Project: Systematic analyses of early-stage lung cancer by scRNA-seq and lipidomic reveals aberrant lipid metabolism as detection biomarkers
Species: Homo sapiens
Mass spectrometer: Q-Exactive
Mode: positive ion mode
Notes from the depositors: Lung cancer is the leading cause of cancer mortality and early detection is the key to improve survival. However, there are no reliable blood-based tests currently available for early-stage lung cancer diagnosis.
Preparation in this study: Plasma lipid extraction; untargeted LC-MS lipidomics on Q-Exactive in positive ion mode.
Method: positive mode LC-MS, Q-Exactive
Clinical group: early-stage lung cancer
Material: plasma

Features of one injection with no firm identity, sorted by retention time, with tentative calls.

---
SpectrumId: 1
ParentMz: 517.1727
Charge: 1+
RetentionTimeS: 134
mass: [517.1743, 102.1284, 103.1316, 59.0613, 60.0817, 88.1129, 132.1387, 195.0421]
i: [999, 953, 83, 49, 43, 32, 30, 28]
By mass alone: 102.1284 C6H16N+, 59.0613 C2H7N2+. No confident formula. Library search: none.

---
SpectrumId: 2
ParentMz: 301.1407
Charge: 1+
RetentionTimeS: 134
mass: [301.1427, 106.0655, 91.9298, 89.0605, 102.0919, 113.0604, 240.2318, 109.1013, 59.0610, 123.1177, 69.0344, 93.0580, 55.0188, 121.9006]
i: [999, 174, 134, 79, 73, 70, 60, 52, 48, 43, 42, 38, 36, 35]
Tentative composition C16H22NaO4+. This spectrum alone may not be enough to confirm it.

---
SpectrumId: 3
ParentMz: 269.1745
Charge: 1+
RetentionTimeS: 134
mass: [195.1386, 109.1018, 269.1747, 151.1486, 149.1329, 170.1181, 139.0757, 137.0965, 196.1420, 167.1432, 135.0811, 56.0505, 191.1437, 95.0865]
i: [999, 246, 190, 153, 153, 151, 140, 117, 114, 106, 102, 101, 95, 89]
annotation: ["C12H19O2+ loss of C3H6O2", "C8H13+", "C15H25O4+ precursor", "C11H19+", "C11H17+", null, "C8H11O2+", "C9H13O+", null, "C11H19O+", "C9H11O+", null, "C13H19O+ loss of C2H6O3", "C7H11+"]
Ion C15H25O4+, likely [M+H]+ of C15H24O4; structure open.

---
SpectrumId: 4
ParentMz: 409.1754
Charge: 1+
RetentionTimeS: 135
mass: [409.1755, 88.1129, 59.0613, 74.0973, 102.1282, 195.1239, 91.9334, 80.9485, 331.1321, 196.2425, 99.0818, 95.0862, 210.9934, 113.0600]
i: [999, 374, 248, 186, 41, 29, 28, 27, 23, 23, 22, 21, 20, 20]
By mass alone: 102.1282 C6H16N+, 99.0818 C6H11O+, 95.0862 C7H11+, 88.1129 C5H14N+, 74.0973 C4H12N+, 59.0613 C2H7N2+. Tentative formulas, best first: C23H25N2O5+ 0.25. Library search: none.

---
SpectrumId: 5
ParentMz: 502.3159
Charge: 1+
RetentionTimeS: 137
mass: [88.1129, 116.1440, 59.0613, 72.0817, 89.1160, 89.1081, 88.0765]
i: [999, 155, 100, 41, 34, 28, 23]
By mass alone: 116.1440 C7H18N+, 88.1129 C5H14N+, 59.0613 C2H7N2+. No confident formula. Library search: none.

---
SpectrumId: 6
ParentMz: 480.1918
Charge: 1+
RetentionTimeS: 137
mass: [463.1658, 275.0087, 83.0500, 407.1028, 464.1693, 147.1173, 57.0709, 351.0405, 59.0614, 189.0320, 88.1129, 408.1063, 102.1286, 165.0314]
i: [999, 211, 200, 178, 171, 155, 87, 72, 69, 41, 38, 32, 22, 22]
annotation: ["C20H33O8P2+ loss of NH3", "C6H13O8P2+", "C5H7O+", "C16H25O8P2+ loss of C4H11N", null, "C11H15+", "C4H9+", "C12H17O8P2+", null, "C7H10O4P+", null, null, null, null]
Tentative composition C20H36NO8P2+.
Candidates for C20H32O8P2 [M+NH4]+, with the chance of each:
  COP1(=O)OCC2(CO1)COP(=O)(Oc1ccc(C(C)(C)C)cc1C(C)(C)C)OC2 (in silico) (11%)
  not listed (89%)

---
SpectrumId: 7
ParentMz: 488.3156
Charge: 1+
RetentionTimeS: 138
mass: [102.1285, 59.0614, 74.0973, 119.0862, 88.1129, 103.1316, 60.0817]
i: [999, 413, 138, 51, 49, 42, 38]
By mass alone: 119.0862 C9H11+, 102.1285 C6H16N+, 74.0973 C4H12N+, 59.0614 C2H7N2+. No confident formula. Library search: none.

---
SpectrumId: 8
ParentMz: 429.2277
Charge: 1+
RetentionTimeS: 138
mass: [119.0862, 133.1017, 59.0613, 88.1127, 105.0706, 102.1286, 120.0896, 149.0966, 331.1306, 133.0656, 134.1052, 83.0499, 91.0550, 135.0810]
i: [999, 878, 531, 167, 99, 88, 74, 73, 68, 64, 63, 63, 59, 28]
annotation: ["C9H11+", "C10H13+", null, null, "C8H9+", null, null, "C10H13O+", null, "C9H9O+", null, "C5H7O+", "C7H7+", null]
Tentative composition C25H33O6+. This scan alone may not settle the call.

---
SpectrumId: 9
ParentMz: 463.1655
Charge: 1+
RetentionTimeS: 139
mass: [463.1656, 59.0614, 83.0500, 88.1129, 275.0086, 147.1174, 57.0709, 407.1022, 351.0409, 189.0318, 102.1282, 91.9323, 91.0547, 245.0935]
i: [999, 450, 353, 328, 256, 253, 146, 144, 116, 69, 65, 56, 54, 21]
annotation: ["C20H33O8P2+ precursor", null, "C5H7O+", null, "C6H13O8P2+", "C11H15+", "C4H9+", "C16H25O8P2+ loss of C4H8", "C12H17O8P2+", "C7H10O4P+", null, null, "C7H7+", "C11H18O4P+"]
Tentative composition C20H33O8P2+. This scan alone may not settle the call.
Candidates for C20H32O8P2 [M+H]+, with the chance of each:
  COP1(=O)OCC2(CO1)COP(=O)(Oc1ccc(C(C)(C)C)cc1C(C)(C)C)OC2 (in silico) (10%)
  not listed (90%)

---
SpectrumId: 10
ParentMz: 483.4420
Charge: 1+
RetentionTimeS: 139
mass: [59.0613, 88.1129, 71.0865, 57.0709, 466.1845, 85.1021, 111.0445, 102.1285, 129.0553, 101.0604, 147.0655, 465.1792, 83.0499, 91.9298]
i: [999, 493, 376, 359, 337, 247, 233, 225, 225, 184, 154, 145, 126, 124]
Ion C30H59O4+, likely [M+H]+ of C30H58O4; structure open. Some main peaks are unassigned, so the spectrum may be mixed.

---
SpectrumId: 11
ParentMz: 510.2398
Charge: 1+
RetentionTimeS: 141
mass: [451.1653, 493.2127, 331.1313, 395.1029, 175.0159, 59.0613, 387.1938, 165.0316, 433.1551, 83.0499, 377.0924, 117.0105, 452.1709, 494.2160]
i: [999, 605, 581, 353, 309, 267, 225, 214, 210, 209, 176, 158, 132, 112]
annotation: ["C19H33O8P2+ loss of C3H9N", "C22H39O8P2+ loss of NH3", null, "C15H25O8P2+", "C6H8O4P+", null, null, "C5H10O4P+", "C19H31O7P2+ loss of C3H11NO", "C5H7O+", null, null, null, null]
Ion C22H42NO8P2+, likely [M+NH4]+ of C22H38O8P2; structure open.

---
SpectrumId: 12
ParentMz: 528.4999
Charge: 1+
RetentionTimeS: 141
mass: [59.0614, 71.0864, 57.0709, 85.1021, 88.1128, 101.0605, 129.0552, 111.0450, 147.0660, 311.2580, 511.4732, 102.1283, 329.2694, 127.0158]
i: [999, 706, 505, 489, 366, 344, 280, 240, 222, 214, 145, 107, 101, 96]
annotation: [null, "C5H11+", "C4H9+", "C6H13+", null, "C5H9O2+", "C6H9O3+", "C6H7O2+", "C6H11O4+", null, "C32H63O4+ loss of NH3", null, "C19H37O4+", null]
Composition C32H66NO4+; not identified further.

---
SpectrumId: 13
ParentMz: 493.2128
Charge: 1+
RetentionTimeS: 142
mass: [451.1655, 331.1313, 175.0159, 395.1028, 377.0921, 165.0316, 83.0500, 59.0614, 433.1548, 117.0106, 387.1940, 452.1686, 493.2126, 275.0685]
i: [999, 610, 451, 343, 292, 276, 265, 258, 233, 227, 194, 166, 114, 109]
annotation: ["C19H33O8P2+ loss of C3H6", null, "C6H8O4P+", "C15H25O8P2+ loss of C7H14", "C15H23O7P2+", "C5H10O4P+", "C5H7O+", null, "C19H31O7P2+ loss of C3H8O", null, null, null, "C22H39O8P2+ precursor", null]
Tentative composition C22H39O8P2+. Another ion of the same compound would help confirm this.

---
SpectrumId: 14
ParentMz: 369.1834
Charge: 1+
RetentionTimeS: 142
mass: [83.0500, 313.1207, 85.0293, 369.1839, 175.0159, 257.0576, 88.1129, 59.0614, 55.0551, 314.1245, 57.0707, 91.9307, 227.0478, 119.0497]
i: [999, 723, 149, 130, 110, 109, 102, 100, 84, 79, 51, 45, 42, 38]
annotation: ["C5H7O+", "C17H17N2O4+ loss of C4H8", "C4H5O2+", "C21H25N2O4+ precursor", null, "C13H9N2O4+", "C5H14N+", "C2H7N2+", "C4H7+", null, "C4H9+", null, "C12H7N2O3+", null]
Tentative composition C21H25N2O4+. This scan alone may not settle the call.

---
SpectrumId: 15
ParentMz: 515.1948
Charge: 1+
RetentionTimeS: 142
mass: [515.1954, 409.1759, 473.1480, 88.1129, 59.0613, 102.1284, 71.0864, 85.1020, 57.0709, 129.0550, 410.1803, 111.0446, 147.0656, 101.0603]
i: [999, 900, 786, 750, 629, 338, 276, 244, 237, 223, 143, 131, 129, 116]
Tentative composition C22H38NaO8P2+. Another ion of the same compound would help confirm this.

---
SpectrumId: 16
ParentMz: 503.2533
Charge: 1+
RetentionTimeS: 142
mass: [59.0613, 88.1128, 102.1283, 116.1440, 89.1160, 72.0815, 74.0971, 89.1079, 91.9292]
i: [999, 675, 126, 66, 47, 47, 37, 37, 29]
By mass alone: 116.1440 C7H18N+, 102.1283 C6H16N+, 88.1128 C5H14N+, 59.0613 C2H7N2+. No confident formula. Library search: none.

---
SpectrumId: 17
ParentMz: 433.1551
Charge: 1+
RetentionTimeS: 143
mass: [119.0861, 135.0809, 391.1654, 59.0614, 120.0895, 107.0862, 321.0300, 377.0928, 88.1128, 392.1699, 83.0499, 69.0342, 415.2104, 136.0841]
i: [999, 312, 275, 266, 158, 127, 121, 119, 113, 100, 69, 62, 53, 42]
Precursor loses C4H8 to 377.0928. By mass alone: 119.0861 C9H11+, 107.0862 C8H11+, 88.1128 C5H14N+, 59.0614 C2H7N2+. Tentative formulas, best first: C20H25N4O5S+ 0.14. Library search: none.

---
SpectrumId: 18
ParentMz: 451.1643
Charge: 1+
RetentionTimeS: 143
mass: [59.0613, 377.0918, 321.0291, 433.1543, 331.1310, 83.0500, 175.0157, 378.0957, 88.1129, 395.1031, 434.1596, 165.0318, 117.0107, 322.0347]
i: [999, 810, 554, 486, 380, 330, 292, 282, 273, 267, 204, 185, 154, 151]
Precursor loses H2O to 433.1543, C4H8 to 395.1031. Tentative formulas, best first: C21H28N2O7P+ 0.56; C23H28KN2O5+ 0.16. If right, neutral C21H27N2O7P, [M+H]+. Assuming C21H28N2O7P+: peaks explained: 433.1543 C21H26N2O6P+, 395.1031 C17H20N2O7P+, 377.0918 C17H18N2O6P+, 321.0291 C13H10N2O6P+, 88.1129 C5H14N+, 83.0500 C5H7O+, 59.0613 C2H7N2+. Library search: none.

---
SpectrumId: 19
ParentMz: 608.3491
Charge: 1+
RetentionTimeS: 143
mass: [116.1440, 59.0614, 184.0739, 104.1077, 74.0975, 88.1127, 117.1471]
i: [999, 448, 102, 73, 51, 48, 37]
By mass alone: 116.1440 C7H18N+, 104.1077 C5H14NO+, 74.0975 C4H12N+, 59.0614 C2H7N2+. No confident formula. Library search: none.

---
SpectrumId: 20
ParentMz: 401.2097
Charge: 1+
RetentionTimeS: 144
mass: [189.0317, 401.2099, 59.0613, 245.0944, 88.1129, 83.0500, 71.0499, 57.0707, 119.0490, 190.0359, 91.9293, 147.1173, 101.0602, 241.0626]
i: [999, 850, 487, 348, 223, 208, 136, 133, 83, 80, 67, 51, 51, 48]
annotation: ["C7H10O4P+", "C20H34O6P+ precursor", null, "C11H18O4P+", null, "C5H7O+", "C4H7O+", "C4H9+", "C8H7O+", null, null, "C11H15+", "C5H9O2+", "C11H14O4P+"]
Tentative composition C20H34O6P+.

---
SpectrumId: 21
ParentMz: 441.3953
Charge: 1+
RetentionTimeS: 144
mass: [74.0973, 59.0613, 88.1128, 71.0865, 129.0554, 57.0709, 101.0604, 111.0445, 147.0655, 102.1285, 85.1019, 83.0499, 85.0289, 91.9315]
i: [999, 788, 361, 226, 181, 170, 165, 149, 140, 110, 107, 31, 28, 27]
Composition C27H53O4+; not identified further. This scan alone may not settle the call. Some main peaks are unassigned, so the spectrum may be mixed.

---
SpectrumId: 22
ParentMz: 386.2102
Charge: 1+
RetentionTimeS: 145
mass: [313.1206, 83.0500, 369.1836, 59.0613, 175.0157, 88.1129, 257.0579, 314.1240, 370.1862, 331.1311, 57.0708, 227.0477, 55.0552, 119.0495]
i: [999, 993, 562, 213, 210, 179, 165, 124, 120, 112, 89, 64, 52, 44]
annotation: ["C15H22O5P+ loss of C4H11N", "C5H7O+", "C19H30O5P+ loss of NH3", null, "C6H8O4P+", null, "C11H14O5P+", null, null, null, "C4H9+", "C10H12O4P+", "C4H7+", "C8H7O+"]
Tentative composition C19H33NO5P+.

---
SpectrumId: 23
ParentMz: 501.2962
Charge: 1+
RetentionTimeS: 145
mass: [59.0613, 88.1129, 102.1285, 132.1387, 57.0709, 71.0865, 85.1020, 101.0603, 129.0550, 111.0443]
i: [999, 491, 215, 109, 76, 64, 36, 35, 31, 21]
By mass alone: 132.1387 C7H18NO+, 102.1285 C6H16N+, 88.1129 C5H14N+, 71.0865 C5H11+, 59.0613 C2H7N2+, 57.0709 C4H9+. Tentative formulas, best first: C28H41N2O6+ 0.22. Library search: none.

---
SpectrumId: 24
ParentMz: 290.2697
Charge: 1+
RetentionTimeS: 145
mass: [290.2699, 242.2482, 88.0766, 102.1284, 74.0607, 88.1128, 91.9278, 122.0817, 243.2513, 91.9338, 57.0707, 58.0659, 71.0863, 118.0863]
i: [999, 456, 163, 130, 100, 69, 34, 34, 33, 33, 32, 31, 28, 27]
annotation: ["C16H36NO3+ precursor", "C15H32NO+ loss of CH4O2", "C4H10NO+", "C6H16N+", "C3H8NO+", "C5H14N+", null, "C4H12NO3+", null, null, "C4H9+", "C3H8N+", "C5H11+", "C5H12NO2+"]
Ion C16H36NO3+, likely [M+H]+ of C16H35NO3; structure open. Likely class: Organonitrogen compounds.
Candidates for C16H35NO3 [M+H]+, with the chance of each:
  N,N-bis(2-hydroxyethyl)dodecan-1-amine oxide, CCCCCCCCCCCC[N+]([O-])(CCO)CCO (49%)
  not listed (51%)

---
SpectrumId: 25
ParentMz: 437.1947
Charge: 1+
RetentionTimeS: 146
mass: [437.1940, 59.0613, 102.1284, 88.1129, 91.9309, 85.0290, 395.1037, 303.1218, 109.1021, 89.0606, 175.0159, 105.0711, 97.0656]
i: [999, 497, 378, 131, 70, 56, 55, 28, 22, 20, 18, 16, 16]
By mass alone: 102.1284 C6H16N+, 88.1129 C5H14N+, 85.0290 C4H5O2+, 59.0613 C2H7N2+. No confident formula. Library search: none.

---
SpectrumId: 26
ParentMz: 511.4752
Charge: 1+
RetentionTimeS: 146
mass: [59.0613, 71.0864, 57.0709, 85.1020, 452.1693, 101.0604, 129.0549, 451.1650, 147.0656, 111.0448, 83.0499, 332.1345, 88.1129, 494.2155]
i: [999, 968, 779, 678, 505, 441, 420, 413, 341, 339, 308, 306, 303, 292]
Tentative composition C32H63O4+.

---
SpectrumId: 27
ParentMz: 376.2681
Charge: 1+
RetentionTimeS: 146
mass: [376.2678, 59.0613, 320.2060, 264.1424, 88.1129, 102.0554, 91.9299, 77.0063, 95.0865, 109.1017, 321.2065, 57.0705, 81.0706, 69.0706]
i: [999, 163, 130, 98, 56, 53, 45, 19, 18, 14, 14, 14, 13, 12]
Composition C17H39NNaO6+; not identified further. Another ion of the same compound would help confirm this.

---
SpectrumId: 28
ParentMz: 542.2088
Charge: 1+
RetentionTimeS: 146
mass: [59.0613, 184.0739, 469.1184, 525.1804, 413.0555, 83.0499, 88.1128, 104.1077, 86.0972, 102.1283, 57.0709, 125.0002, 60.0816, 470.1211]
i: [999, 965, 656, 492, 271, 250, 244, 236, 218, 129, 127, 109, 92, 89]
annotation: [null, "C5H15NO4P+", "C21H27O8P2+ loss of C4H11N", "C25H35O8P2+ loss of NH3", "C17H19O8P2+", "C5H7O+", null, null, null, null, "C4H9+", "C2H6O4P+", null, null]
Tentative composition C25H38NO8P2+.

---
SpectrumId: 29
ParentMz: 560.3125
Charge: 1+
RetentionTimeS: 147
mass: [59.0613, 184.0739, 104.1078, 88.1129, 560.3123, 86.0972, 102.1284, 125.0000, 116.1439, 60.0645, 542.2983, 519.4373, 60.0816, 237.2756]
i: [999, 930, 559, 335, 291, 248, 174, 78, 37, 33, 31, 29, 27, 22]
By mass alone: 104.1078 C5H14NO+, 102.1284 C6H16N+, 88.1129 C5H14N+, 86.0972 C5H12N+, 59.0613 C2H7N2+. Tentative formulas, best first: C33H42N3O5+ 0.17. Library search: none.
